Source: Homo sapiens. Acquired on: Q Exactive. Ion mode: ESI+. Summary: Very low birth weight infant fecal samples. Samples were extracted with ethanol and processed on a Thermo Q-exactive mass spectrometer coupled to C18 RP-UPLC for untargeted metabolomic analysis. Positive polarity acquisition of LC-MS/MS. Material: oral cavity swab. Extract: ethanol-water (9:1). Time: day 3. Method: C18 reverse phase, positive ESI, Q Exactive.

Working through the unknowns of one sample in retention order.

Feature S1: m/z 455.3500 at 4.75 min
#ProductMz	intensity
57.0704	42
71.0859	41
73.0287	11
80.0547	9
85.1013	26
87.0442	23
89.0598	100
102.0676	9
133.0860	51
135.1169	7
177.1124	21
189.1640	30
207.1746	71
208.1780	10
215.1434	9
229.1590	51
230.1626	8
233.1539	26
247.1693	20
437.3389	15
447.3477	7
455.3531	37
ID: Tentative composition C30H47O3+. A better scan would help confirm this. Confidence 0.74.
Peaks:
  57.0704 C4H9+
  71.0859 C5H11+
  73.0287 C3H5O2+
  85.1013 C6H13+
  87.0442 C4H7O2+
  135.1169 C10H15+
  189.1640 C14H21+
  207.1746 C14H23O+
  215.1434 C15H19O+
  229.1590 C16H21O+
  233.1539 C15H21O2+
  247.1693 C16H23O2+
  455.3531 C30H47O3+ (precursor)

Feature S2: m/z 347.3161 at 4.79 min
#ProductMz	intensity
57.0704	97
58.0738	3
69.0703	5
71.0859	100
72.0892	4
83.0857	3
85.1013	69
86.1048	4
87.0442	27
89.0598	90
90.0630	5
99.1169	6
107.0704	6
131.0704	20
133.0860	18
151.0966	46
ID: [M+H]+ of C20H42O4; a weak lead is 2-[2-(2-tetradecoxyethoxy)ethoxy]ethanol, CCCCCCCCCCCCCCOCCOCCOCCO or something close to it. Likely class: Organooxygen compounds. Confidence 0.69.
Structure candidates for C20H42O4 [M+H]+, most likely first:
  2-[2-(2-tetradecoxyethoxy)ethoxy]ethanol, CCCCCCCCCCCCCCOCCOCCOCCO, p=0.69
  none of these, p=0.31
Peaks:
  57.0704 C4H9+
  69.0703 C5H9+
  71.0859 C5H11+
  85.1013 C6H13+
  87.0442 C4H7O2+
  99.1169 C7H15+
  107.0704 C4H11O3+
  131.0704 C6H11O3+
  151.0966 C6H15O4+

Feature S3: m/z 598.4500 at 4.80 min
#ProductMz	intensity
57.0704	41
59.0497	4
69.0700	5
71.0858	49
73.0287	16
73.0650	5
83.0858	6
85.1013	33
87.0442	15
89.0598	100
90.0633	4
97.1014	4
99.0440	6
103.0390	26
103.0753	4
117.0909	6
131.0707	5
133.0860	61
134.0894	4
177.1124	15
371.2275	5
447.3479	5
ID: [M+NH4]+ of C30H60O10; a weak lead is CCCCCCCCCCCCCC(=O)OCCOCCOCCOCCOCCOCCOCCOCCO or something close to it. A better scan would help confirm this. Confidence 0.57.
Structure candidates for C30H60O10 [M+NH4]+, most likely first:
  CCCCCCCCCCCCCC(=O)OCCOCCOCCOCCOCCOCCOCCOCCO, p=0.57
  none of these, p=0.43
Peaks:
  57.0704 C4H9+
  59.0497 C3H7O+
  69.0700 C5H9+
  71.0858 C5H11+
  73.0287 C3H5O2+
  73.0650 C4H9O+
  83.0858 C6H11+
  85.1013 C6H13+
  87.0442 C4H7O2+
  89.0598 C4H9O2+
  97.1014 C7H13+
  99.0440 C5H7O2+
  103.0390 C4H7O3+
  103.0753 C5H11O2+
  117.0909 C6H13O2+
  131.0707 C6H11O3+
  133.0860 C6H13O3+
  177.1124 C8H17O4+
  371.2275 C16H35O9+

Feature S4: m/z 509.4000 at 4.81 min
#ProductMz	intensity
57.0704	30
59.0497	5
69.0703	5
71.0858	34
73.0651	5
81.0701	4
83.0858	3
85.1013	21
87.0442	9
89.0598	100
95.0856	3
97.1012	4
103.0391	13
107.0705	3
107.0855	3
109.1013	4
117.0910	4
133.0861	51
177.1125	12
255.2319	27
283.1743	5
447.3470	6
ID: Fragments with one fitting formula: 133.0861 C6H13O3+, 103.0391 C4H7O3+, 89.0598 C4H9O2+, 87.0442 C4H7O2+, 85.1013 C6H13+, 73.0651 C4H9O+, 71.0858 C5H11+, 69.0703 C5H9+, 57.0704 C4H9+. No confident formula. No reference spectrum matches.

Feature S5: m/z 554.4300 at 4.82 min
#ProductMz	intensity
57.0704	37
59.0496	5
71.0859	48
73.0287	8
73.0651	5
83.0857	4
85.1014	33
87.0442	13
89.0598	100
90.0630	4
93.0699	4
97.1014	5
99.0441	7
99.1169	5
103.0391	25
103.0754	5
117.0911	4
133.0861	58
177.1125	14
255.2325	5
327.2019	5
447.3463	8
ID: Fragments with one fitting formula: 133.0861 C6H13O3+, 103.0391 C4H7O3+, 89.0598 C4H9O2+, 87.0442 C4H7O2+, 85.1014 C6H13+, 73.0287 C3H5O2+, 71.0859 C5H11+, 59.0496 C3H7O+, 57.0704 C4H9+. No confident formula. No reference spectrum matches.

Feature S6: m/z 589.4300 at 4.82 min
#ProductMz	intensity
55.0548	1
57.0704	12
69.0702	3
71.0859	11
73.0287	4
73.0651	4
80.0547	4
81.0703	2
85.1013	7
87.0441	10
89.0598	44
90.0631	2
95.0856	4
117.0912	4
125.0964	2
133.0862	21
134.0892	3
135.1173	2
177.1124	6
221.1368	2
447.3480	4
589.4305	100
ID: Tentative composition C30H62NaO9+. Another ion of the same compound would help confirm this. Confidence 0.59.
Peaks:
  57.0704 C4H9+
  69.0702 C5H9+
  71.0859 C5H11+
  73.0287 C3H5O2+
  73.0651 C4H9O+
  81.0703 C6H9+
  85.1013 C6H13+
  87.0441 C4H7O2+
  89.0598 C4H9O2+
  95.0856 C7H11+
  117.0912 C6H13O2+
  133.0862 C6H13O3+
  177.1124 C8H17O4+
  447.3480 C28H47O4+
  589.4305 C30H62NaO9+ (precursor)

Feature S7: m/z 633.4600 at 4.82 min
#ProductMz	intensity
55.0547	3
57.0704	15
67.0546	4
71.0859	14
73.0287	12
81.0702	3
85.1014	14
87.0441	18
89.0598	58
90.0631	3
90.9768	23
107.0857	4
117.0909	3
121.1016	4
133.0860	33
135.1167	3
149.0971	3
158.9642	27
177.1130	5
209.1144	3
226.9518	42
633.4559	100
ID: Fragments with one fitting formula: 135.1167 C10H15+, 133.0860 C6H13O3+, 121.1016 C9H13+, 107.0857 C8H11+, 89.0598 C4H9O2+, 87.0441 C4H7O2+, 85.1014 C6H13+, 81.0702 C6H9+, 73.0287 C3H5O2+, 71.0859 C5H11+, 67.0546 C5H7+, 57.0704 C4H9+, 55.0547 C4H7+. No confident formula. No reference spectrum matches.

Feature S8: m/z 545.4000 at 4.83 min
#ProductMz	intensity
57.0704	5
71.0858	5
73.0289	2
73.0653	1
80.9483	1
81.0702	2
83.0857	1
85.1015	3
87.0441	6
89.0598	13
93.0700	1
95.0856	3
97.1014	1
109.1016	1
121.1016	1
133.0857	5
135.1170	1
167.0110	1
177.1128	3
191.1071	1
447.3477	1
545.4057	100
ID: Fragments with one fitting formula: 135.1170 C10H15+, 121.1016 C9H13+, 109.1016 C8H13+, 97.1014 C7H13+, 95.0856 C7H11+, 93.0700 C7H9+, 89.0598 C4H9O2+, 87.0441 C4H7O2+, 85.1015 C6H13+, 83.0857 C6H11+, 81.0702 C6H9+, 73.0653 C4H9O+, 73.0289 C3H5O2+, 71.0858 C5H11+, 57.0704 C4H9+. No confident formula. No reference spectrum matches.

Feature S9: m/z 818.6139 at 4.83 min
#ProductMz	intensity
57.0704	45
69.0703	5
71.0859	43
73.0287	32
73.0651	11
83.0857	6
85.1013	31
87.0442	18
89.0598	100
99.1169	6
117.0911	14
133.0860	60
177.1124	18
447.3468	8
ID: [M+NH4]+ of C41H84O14; a weak lead is CCCCCCCCCCCCCCCOCCOCCOCCOCCOCCOCCOCCOCCOCCOCCOCCOCCOCCO or something close to it. Likely class: Organooxygen compounds. Confidence 0.52.
Structure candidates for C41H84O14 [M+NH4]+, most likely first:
  CCCCCCCCCCCCCCCOCCOCCOCCOCCOCCOCCOCCOCCOCCOCCOCCOCCOCCO, p=0.52
  none of these, p=0.48
Peaks:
  57.0704 C4H9+
  69.0703 C5H9+
  71.0859 C5H11+
  73.0287 C3H5O2+
  73.0651 C4H9O+
  83.0857 C6H11+
  85.1013 C6H13+
  87.0442 C4H7O2+
  89.0598 C4H9O2+
  99.1169 C7H15+
  117.0911 C6H13O2+
  133.0860 C6H13O3+
  177.1124 C8H17O4+
  447.3468 C28H47O4+

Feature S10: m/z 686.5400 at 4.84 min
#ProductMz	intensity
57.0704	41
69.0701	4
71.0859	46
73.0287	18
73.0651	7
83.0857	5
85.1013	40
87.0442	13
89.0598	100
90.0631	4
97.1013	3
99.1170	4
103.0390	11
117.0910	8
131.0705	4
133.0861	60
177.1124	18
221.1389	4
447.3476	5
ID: [M+NH4]+ of C35H72O11; a weak lead is CCCCCCCCCCCCCCCOCCOCCOCCOCCOCCOCCOCCOCCOCCOCCO or something close to it. Likely class: Organooxygen compounds. Confidence 0.53.
Structure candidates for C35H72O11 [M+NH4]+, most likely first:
  CCCCCCCCCCCCCCCOCCOCCOCCOCCOCCOCCOCCOCCOCCOCCO, p=0.40
  none of these, p=0.60
Peaks:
  57.0704 C4H9+
  71.0859 C5H11+
  73.0287 C3H5O2+
  73.0651 C4H9O+
  83.0857 C6H11+
  85.1013 C6H13+
  87.0442 C4H7O2+
  89.0598 C4H9O2+
  99.1170 C7H15+
  103.0390 C4H7O3+
  117.0910 C6H13O2+
  131.0705 C6H11O3+
  133.0861 C6H13O3+
  177.1124 C8H17O4+

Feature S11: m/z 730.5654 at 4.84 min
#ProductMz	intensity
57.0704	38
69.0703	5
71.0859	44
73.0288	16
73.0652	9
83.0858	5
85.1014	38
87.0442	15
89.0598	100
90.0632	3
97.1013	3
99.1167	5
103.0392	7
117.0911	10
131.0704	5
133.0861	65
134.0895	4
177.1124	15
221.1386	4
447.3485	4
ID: [M+NH4]+ of C37H76O12; a weak lead is CCCCCCCCCCCCCCCOCCOCCOCCOCCOCCOCCOCCOCCOCCOCCOCCO or something close to it. Confidence 0.51.
Structure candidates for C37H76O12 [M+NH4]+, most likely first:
  CCCCCCCCCCCCCCCOCCOCCOCCOCCOCCOCCOCCOCCOCCOCCOCCO, p=0.51
  none of these, p=0.49
Peaks:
  57.0704 C4H9+
  69.0703 C5H9+
  71.0859 C5H11+
  73.0288 C3H5O2+
  73.0652 C4H9O+
  83.0858 C6H11+
  85.1014 C6H13+
  87.0442 C4H7O2+
  89.0598 C4H9O2+
  99.1167 C7H15+
  103.0392 C4H7O3+
  117.0911 C6H13O2+
  131.0704 C6H11O3+
  133.0861 C6H13O3+
  177.1124 C8H17O4+

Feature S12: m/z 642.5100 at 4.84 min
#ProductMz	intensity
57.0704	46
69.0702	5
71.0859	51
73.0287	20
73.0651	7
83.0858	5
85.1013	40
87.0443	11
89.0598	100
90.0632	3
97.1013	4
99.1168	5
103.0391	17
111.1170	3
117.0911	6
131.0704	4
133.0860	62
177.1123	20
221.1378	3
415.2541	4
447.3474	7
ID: Fragments with one fitting formula: 133.0860 C6H13O3+, 117.0911 C6H13O2+, 103.0391 C4H7O3+, 89.0598 C4H9O2+, 87.0443 C4H7O2+, 85.1013 C6H13+, 83.0858 C6H11+, 73.0651 C4H9O+, 73.0287 C3H5O2+, 71.0859 C5H11+, 57.0704 C4H9+. No confident formula. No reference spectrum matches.

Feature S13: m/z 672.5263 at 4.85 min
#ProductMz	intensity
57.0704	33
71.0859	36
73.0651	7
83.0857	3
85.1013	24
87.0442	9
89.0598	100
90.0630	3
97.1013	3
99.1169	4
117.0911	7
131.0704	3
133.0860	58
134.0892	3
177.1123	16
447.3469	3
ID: [M+NH4]+ of C34H70O11; a weak lead is CCCCCCCCCCCCCCOCCOCCOCCOCCOCCOCCOCCOCCOCCOCCO or something close to it. Likely class: Organooxygen compounds. Confidence 0.59.
Structure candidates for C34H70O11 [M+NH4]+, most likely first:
  CCCCCCCCCCCCCCOCCOCCOCCOCCOCCOCCOCCOCCOCCOCCO, p=0.59
  none of these, p=0.41
Peaks:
  57.0704 C4H9+
  71.0859 C5H11+
  73.0651 C4H9O+
  85.1013 C6H13+
  87.0442 C4H7O2+
  89.0598 C4H9O2+
  117.0911 C6H13O2+
  133.0860 C6H13O3+
  177.1123 C8H17O4+

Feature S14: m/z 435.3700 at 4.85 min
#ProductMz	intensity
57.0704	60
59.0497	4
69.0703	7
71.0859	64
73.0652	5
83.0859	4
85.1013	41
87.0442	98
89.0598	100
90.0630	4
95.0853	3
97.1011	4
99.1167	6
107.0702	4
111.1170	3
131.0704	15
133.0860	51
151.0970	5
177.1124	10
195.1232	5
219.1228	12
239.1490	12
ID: [M+H]+ of C24H50O6; a weak lead is CCCCCCCCCCCCCCOCCOCCOCCOCCOCCO or something close to it. Likely class: Organooxygen compounds. Confidence 0.52.
Structure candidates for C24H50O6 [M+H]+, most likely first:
  CCCCCCCCCCCCCCOCCOCCOCCOCCOCCO, p=0.52
  none of these, p=0.48
Peaks:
  57.0704 C4H9+
  59.0497 C3H7O+
  69.0703 C5H9+
  71.0859 C5H11+
  73.0652 C4H9O+
  83.0859 C6H11+
  85.1013 C6H13+
  87.0442 C4H7O2+
  99.1167 C7H15+
  131.0704 C6H11O3+
  151.0970 C6H15O4+
  195.1232 C8H19O5+
  219.1228 C10H19O5+
  239.1490 C10H23O6+

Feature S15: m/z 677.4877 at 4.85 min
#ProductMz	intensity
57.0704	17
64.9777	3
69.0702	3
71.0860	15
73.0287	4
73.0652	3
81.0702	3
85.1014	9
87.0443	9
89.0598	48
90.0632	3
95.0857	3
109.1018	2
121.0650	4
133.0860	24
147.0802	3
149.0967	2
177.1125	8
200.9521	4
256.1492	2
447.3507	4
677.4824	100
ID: Fragments with one fitting formula: 133.0860 C6H13O3+, 121.0650 C8H9O+, 95.0857 C7H11+, 89.0598 C4H9O2+, 87.0443 C4H7O2+, 85.1014 C6H13+, 81.0702 C6H9+, 73.0652 C4H9O+, 73.0287 C3H5O2+, 71.0860 C5H11+, 69.0702 C5H9+, 57.0704 C4H9+. Tentative formulas, best first: C35H70N2O8P+ (86% of fragment height). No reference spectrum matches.

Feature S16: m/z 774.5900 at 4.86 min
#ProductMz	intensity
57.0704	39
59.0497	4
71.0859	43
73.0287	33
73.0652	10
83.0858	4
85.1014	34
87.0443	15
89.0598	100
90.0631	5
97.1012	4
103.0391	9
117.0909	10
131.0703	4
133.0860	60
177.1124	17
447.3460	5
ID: C39H84NO13+; most likely C39H80O13 as [M+NH4]+. No structure assigned. Confidence 0.79.
Structure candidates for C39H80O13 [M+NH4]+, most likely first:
  CCCCCCCCCCCCCCCOCCOCCOCCOCCOCCOCCOCCOCCOCCOCCOCCOCCO, p=0.08
  CCCCCCCCCCCCCOCC(C)OCC(C)OCCOCCOCCOCCOCCOCCOCCOCCOCCOCCO (in silico), p=0.03
  CCCCCCCCCCCCOCC(C)OCC(C)OCC(C)OCCOCCOCCOCCOCCOCCOCCOCCOCCO (in silico), p=0.03
  none of these, p=0.86
Peaks:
  57.0704 C4H9+
  71.0859 C5H11+
  73.0287 C3H5O2+
  73.0652 C4H9O+
  83.0858 C6H11+
  85.1014 C6H13+
  87.0443 C4H7O2+
  89.0598 C4H9O2+
  97.1012 C7H13+
  103.0391 C4H7O3+
  117.0909 C6H13O2+
  131.0703 C6H11O3+
  133.0860 C6H13O3+
  177.1124 C8H17O4+

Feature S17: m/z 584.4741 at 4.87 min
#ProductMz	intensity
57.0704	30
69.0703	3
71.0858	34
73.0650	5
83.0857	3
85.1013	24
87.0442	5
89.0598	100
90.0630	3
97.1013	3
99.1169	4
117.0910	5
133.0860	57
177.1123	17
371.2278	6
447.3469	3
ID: [M+NH4]+ of C30H62O9; a weak lead is CCCCCCCCCCCCCCOCCOCCOCCOCCOCCOCCOCCOCCO or something close to it. Likely class: Organooxygen compounds. Confidence 0.51.
Structure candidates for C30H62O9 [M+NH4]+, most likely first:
  CCCCCCCCCCCCCCOCCOCCOCCOCCOCCOCCOCCOCCO, p=0.51
  none of these, p=0.49
Peaks:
  57.0704 C4H9+
  71.0858 C5H11+
  73.0650 C4H9O+
  85.1013 C6H13+
  87.0442 C4H7O2+
  89.0598 C4H9O2+
  99.1169 C7H15+
  117.0910 C6H13O2+
  133.0860 C6H13O3+
  177.1123 C8H17O4+
  371.2278 C16H35O9+

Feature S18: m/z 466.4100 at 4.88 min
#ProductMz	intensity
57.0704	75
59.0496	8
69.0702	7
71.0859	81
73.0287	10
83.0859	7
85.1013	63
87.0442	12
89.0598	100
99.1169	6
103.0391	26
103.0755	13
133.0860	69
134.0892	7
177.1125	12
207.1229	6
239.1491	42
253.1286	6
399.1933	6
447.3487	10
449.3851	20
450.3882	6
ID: [M+NH4]+ of C25H52O6; a weak lead is CCCCCCCCCCCCCCCOCCOCCOCCOCCOCCO or something close to it. Likely class: Organooxygen compounds. Confidence 0.53.
Structure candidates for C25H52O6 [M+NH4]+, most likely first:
  CCCCCCCCCCCCCCCOCCOCCOCCOCCOCCO, p=0.53
  none of these, p=0.47
Peaks:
  57.0704 C4H9+
  59.0496 C3H7O+
  69.0702 C5H9+
  71.0859 C5H11+
  73.0287 C3H5O2+
  83.0859 C6H11+
  85.1013 C6H13+
  87.0442 C4H7O2+
  99.1169 C7H15+
  103.0391 C4H7O3+
  103.0755 C5H11O2+
  207.1229 C9H19O5+
  239.1491 C10H23O6+
  449.3851 C25H53O6+ loss of NH3

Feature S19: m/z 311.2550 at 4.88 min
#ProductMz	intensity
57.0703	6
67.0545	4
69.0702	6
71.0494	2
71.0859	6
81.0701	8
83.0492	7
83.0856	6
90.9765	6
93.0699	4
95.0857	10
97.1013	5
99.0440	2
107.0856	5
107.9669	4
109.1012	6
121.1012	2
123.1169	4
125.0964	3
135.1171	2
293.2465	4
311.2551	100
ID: C17H36NaO3+; most likely C17H36O3 as [M+Na]+. No structure assigned. Another ion of the same compound would help confirm this. Confidence 0.84.
Peaks:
  57.0703 C4H9+
  67.0545 C5H7+
  69.0702 C5H9+
  71.0494 C4H7O+
  71.0859 C5H11+
  81.0701 C6H9+
  83.0492 C5H7O+
  83.0856 C6H11+
  93.0699 C7H9+
  95.0857 C7H11+
  97.1013 C7H13+
  107.0856 C8H11+
  109.1012 C8H13+
  121.1012 C9H13+
  123.1169 C9H15+
  125.0964 C8H13O+
  135.1171 C10H15+
  293.2465 C17H34NaO2+ loss of H2O
  311.2551 C17H36NaO3+ (precursor)

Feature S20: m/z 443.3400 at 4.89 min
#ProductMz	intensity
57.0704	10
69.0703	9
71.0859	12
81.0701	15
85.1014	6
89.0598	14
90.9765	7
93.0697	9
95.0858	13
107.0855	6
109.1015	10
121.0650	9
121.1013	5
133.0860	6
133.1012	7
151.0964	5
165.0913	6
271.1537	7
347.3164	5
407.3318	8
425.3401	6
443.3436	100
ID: Fragments with one fitting formula: 133.1012 C10H13+, 133.0860 C6H13O3+, 121.1013 C9H13+, 121.0650 C8H9O+, 109.1015 C8H13+, 107.0855 C8H11+, 95.0858 C7H11+, 93.0697 C7H9+, 89.0598 C4H9O2+, 85.1014 C6H13+, 81.0701 C6H9+, 71.0859 C5H11+, 69.0703 C5H9+, 57.0704 C4H9+. No confident formula. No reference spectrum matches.

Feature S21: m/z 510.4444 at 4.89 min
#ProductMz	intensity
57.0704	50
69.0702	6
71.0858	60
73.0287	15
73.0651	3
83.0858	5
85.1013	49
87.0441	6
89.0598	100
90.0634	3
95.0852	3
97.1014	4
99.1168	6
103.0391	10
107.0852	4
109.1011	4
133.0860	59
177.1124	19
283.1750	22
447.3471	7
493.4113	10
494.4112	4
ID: Fragments with one fitting formula: 133.0860 C6H13O3+, 103.0391 C4H7O3+, 99.1168 C7H15+, 89.0598 C4H9O2+, 87.0441 C4H7O2+, 85.1013 C6H13+, 83.0858 C6H11+, 73.0287 C3H5O2+, 71.0858 C5H11+, 69.0702 C5H9+, 57.0704 C4H9+. No confident formula. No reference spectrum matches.

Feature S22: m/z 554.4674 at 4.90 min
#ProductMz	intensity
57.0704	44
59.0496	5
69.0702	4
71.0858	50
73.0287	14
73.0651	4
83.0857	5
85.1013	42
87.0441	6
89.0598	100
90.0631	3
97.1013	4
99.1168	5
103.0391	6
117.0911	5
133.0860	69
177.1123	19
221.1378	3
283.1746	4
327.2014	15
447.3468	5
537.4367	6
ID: Fragments with one fitting formula: 133.0860 C6H13O3+, 103.0391 C4H7O3+, 89.0598 C4H9O2+, 87.0441 C4H7O2+, 85.1013 C6H13+, 73.0287 C3H5O2+, 71.0858 C5H11+, 57.0704 C4H9+. No confident formula. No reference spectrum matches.
